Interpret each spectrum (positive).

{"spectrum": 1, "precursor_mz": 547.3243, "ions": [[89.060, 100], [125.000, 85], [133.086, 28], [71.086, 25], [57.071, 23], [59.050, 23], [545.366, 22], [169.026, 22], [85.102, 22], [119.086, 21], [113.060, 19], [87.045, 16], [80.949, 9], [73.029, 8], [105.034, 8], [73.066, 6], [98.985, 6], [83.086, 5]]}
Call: By mass alone: 119.086 C9H11+, 113.060 C6H9O2+, 89.060 C4H9O2+, 87.045 C4H7O2+, 85.102 C6H13+, 83.086 C6H11+, 73.066 C4H9O+, 73.029 C3H5O2+, 71.086 C5H11+, 59.050 C3H7O+. Often a marker: 89.060 (polyethylene glycol unit); isomers are possible. Formula: undetermined. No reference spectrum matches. Observed at 1534 s.

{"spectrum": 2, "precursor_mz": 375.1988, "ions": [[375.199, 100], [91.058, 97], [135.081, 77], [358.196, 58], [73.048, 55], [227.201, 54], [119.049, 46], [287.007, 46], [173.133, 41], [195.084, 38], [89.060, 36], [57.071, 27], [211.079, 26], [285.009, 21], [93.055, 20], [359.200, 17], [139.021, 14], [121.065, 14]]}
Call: By mass alone: 121.065 C8H9O+, 93.055 C3H9O3+, 89.060 C4H9O2+. Often a marker: 89.060 (polyethylene glycol unit); isomers are possible. Formula: undetermined. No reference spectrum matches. Observed at 1535 s.

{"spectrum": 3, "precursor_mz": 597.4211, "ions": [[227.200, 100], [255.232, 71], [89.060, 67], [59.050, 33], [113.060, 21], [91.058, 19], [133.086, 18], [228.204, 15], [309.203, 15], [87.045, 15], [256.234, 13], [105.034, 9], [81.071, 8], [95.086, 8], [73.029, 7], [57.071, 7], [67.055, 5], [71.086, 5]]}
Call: By mass alone: 113.060 C6H9O2+, 95.086 C7H11+, 89.060 C4H9O2+, 87.045 C4H7O2+, 81.071 C6H9+, 73.029 C3H5O2+, 71.086 C5H11+, 67.055 C5H7+, 59.050 C3H7O+, 57.071 C4H9+. Often a marker: 89.060 (polyethylene glycol unit); isomers are possible. Formula: undetermined. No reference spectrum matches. Observed at 1535 s.

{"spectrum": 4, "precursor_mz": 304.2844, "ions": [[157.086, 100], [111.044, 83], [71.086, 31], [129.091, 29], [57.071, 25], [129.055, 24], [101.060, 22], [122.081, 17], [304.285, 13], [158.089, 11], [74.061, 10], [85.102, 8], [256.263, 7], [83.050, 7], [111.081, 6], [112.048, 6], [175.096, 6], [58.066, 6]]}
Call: By mass alone: 122.081 C4H12NO3+, 101.060 C5H9O2+, 85.102 C6H13+, 83.050 C5H7O+, 74.061 C3H8NO+, 71.086 C5H11+, 58.066 C3H8N+. Formula: undetermined. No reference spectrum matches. Observed at 1536 s.

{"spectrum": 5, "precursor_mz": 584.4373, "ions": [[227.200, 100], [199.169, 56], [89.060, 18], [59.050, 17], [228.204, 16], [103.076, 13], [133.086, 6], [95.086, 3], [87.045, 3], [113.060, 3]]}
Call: By mass alone: 103.076 C5H11O2+, 89.060 C4H9O2+, 59.050 C3H7O+. Often a marker: 89.060 (polyethylene glycol unit); isomers are possible. Formula: undetermined. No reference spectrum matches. Observed at 1536 s.

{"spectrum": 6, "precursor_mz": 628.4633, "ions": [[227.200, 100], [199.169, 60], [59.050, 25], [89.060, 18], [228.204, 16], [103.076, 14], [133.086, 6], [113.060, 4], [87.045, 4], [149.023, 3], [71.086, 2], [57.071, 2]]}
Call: By mass alone: 103.076 C5H11O2+, 89.060 C4H9O2+, 59.050 C3H7O+. Often a marker: 89.060 (polyethylene glycol unit); isomers are possible. Formula: undetermined. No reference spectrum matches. Observed at 1536 s.

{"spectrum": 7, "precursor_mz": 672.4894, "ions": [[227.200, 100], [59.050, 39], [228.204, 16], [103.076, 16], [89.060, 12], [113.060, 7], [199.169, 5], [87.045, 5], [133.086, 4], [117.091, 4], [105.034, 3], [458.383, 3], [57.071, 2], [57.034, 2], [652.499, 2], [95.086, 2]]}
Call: By mass alone: 113.060 C6H9O2+, 103.076 C5H11O2+, 89.060 C4H9O2+, 59.050 C3H7O+. Formula: undetermined. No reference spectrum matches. Observed at 1536 s.

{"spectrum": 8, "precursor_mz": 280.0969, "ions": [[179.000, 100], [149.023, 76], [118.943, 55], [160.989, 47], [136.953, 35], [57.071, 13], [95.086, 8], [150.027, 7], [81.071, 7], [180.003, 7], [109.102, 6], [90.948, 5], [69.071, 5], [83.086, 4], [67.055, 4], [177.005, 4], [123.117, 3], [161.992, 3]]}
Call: By mass alone: 109.102 C8H13+, 95.086 C7H11+, 81.071 C6H9+, 57.071 C4H9+. Formula: undetermined. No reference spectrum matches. Observed at 1536 s.

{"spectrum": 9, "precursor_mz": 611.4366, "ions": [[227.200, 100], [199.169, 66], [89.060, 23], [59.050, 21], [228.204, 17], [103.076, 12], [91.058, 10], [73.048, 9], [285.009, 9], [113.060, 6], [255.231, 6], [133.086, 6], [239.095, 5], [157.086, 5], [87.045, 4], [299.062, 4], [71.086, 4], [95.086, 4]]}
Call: By mass alone: 113.060 C6H9O2+, 103.076 C5H11O2+, 89.060 C4H9O2+, 59.050 C3H7O+. Often a marker: 89.060 (polyethylene glycol unit); isomers are possible. Formula: undetermined. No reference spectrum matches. Observed at 1536 s.

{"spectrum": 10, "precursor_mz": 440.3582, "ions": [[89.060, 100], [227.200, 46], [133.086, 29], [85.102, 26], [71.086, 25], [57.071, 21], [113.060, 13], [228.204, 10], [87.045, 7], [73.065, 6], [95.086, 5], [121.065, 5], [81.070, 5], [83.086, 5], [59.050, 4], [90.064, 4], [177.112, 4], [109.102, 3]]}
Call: By mass alone: 113.060 C6H9O2+, 95.086 C7H11+, 89.060 C4H9O2+, 87.045 C4H7O2+, 85.102 C6H13+, 73.065 C4H9O+, 71.086 C5H11+, 57.071 C4H9+. Often a marker: 89.060 (polyethylene glycol unit); isomers are possible. Formula: undetermined. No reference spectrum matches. Observed at 1536 s.

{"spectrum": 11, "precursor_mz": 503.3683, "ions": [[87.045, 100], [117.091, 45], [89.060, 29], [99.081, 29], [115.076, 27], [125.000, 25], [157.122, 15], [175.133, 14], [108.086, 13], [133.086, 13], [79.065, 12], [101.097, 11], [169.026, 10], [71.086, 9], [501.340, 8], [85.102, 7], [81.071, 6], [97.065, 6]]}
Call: By mass alone: 117.091 C6H13O2+, 115.076 C6H11O2+, 101.097 C6H13O+, 99.081 C6H11O+, 97.065 C6H9O+, 89.060 C4H9O2+, 87.045 C4H7O2+, 85.102 C6H13+, 81.071 C6H9+, 71.086 C5H11+. Often a marker: 89.060 (polyethylene glycol unit); isomers are possible. Formula: undetermined. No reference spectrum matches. Observed at 1537 s.

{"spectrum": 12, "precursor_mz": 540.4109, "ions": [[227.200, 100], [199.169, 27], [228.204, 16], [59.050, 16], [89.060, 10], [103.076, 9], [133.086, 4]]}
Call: By mass alone: 103.076 C5H11O2+, 89.060 C4H9O2+, 59.050 C3H7O+. Formula: undetermined. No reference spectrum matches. Observed at 1537 s.

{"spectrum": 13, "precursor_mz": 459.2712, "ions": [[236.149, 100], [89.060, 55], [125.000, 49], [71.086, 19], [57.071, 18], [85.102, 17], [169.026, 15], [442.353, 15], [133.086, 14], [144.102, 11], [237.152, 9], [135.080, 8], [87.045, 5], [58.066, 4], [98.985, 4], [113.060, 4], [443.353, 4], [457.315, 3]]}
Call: By mass alone: 89.060 C4H9O2+, 87.045 C4H7O2+, 85.102 C6H13+, 71.086 C5H11+, 57.071 C4H9+. Often a marker: 89.060 (polyethylene glycol unit); isomers are possible. Formula: undetermined. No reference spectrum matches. Observed at 1537 s.

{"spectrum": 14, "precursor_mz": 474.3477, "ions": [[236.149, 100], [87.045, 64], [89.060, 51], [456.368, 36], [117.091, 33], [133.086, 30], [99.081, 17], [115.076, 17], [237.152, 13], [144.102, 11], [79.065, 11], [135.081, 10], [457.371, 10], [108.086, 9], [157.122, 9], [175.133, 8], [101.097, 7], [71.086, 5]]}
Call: By mass alone: 117.091 C6H13O2+, 115.076 C6H11O2+, 101.097 C6H13O+, 99.081 C6H11O+, 89.060 C4H9O2+, 87.045 C4H7O2+, 71.086 C5H11+. Often a marker: 89.060 (polyethylene glycol unit); isomers are possible. Formula: undetermined. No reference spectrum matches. Observed at 1537 s.

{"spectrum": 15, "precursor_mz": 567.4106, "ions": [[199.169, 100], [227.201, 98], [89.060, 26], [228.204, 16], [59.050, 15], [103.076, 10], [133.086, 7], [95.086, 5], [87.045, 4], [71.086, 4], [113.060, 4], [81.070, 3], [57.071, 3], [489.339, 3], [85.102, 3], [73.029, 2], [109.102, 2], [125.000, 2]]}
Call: By mass alone: 103.076 C5H11O2+, 95.086 C7H11+, 89.060 C4H9O2+, 59.050 C3H7O+. Often a marker: 89.060 (polyethylene glycol unit); isomers are possible. Formula: undetermined. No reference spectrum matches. Observed at 1537 s.

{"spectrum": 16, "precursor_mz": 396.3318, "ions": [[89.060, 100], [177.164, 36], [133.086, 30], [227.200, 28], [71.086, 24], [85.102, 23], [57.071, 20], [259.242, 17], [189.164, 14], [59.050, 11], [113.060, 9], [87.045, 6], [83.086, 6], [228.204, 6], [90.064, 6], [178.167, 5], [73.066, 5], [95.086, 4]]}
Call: By mass alone: 113.060 C6H9O2+, 89.060 C4H9O2+, 87.045 C4H7O2+, 85.102 C6H13+, 83.086 C6H11+, 71.086 C5H11+, 59.050 C3H7O+, 57.071 C4H9+. Often a marker: 89.060 (polyethylene glycol unit); isomers are possible. Formula: undetermined. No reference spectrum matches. Observed at 1537 s.

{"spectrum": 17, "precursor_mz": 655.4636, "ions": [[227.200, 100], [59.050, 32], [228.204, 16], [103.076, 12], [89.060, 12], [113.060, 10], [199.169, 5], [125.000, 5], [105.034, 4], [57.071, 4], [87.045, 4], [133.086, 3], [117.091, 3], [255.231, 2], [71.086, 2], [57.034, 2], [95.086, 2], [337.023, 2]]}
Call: By mass alone: 113.060 C6H9O2+, 103.076 C5H11O2+, 89.060 C4H9O2+, 59.050 C3H7O+. Formula: undetermined. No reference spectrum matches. Observed at 1538 s.

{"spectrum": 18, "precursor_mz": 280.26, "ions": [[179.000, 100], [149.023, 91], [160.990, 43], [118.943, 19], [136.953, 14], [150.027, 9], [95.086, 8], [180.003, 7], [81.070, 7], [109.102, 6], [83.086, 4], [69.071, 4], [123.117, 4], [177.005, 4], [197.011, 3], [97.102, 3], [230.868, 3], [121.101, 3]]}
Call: Formula: undetermined. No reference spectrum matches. Observed at 1538 s.

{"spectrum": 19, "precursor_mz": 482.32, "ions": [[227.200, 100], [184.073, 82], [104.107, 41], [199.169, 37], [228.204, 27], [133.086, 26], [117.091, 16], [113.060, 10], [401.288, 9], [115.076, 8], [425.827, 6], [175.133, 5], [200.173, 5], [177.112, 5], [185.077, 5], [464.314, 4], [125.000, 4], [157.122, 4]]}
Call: By mass alone: 117.091 C6H13O2+, 115.076 C6H11O2+, 113.060 C6H9O2+, 104.107 C5H14NO+. Often a marker: 104.107 (choline); isomers are possible. Formula: undetermined. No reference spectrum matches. Observed at 1538 s.

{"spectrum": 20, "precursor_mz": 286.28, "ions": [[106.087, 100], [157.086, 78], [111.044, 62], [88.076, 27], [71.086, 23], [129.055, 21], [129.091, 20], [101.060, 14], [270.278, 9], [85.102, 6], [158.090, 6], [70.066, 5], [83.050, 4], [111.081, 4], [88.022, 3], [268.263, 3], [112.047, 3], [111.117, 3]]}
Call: By mass alone: 85.102 C6H13+, 71.086 C5H11+. Formula: undetermined. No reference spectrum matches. Observed at 1538 s.

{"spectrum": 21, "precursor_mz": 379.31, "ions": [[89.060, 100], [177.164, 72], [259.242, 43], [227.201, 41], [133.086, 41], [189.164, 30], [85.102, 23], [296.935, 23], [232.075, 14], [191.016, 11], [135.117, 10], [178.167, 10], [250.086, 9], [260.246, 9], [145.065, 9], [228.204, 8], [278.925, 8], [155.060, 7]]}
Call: By mass alone: 135.117 C10H15+, 89.060 C4H9O2+, 85.102 C6H13+. Often a marker: 89.060 (polyethylene glycol unit); isomers are possible. Formula: undetermined. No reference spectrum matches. Observed at 1539 s.

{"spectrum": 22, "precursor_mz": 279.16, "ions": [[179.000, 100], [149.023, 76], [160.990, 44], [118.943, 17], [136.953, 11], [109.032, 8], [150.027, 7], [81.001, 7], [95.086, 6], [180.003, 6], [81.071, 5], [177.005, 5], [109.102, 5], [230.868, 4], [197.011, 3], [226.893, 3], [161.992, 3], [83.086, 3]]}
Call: By mass alone: 95.086 C7H11+, 81.071 C6H9+. Formula: undetermined. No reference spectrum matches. Observed at 1539 s.

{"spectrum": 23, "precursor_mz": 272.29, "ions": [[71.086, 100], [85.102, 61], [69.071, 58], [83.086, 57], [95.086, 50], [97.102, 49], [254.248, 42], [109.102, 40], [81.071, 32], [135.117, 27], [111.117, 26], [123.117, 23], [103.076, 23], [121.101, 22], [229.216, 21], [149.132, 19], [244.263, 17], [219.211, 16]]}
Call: By mass alone: 71.086 C5H11+, 69.071 C5H9+. Formula: undetermined. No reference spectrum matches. Observed at 1539 s.

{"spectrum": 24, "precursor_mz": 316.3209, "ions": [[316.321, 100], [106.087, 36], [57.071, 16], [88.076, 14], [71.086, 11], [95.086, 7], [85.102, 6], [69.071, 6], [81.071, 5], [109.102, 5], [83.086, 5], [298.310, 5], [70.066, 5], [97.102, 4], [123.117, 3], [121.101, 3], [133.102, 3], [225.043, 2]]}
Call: By mass alone: 109.102 C8H13+, 106.087 C4H12NO2+, 97.102 C7H13+, 95.086 C7H11+, 88.076 C4H10NO+, 85.102 C6H13+, 83.086 C6H11+, 81.071 C6H9+, 71.086 C5H11+, 70.066 C4H8N+, 69.071 C5H9+. Formula: undetermined. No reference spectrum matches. Observed at 1540 s.

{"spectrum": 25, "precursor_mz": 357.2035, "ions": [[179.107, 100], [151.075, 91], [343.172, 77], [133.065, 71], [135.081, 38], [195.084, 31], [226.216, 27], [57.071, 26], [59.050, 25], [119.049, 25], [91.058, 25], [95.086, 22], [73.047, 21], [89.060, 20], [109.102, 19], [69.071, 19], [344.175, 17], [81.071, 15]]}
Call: Possibly a dimer of the ion at 179.107. By mass alone: 109.102 C8H13+, 95.086 C7H11+, 89.060 C4H9O2+, 81.071 C6H9+, 69.071 C5H9+, 59.050 C3H7O+, 57.071 C4H9+. Often a marker: 89.060 (polyethylene glycol unit); isomers are possible. Formula: undetermined. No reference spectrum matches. Observed at 1540 s.

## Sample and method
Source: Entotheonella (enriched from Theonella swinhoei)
MS platform: Q Exactive
Project: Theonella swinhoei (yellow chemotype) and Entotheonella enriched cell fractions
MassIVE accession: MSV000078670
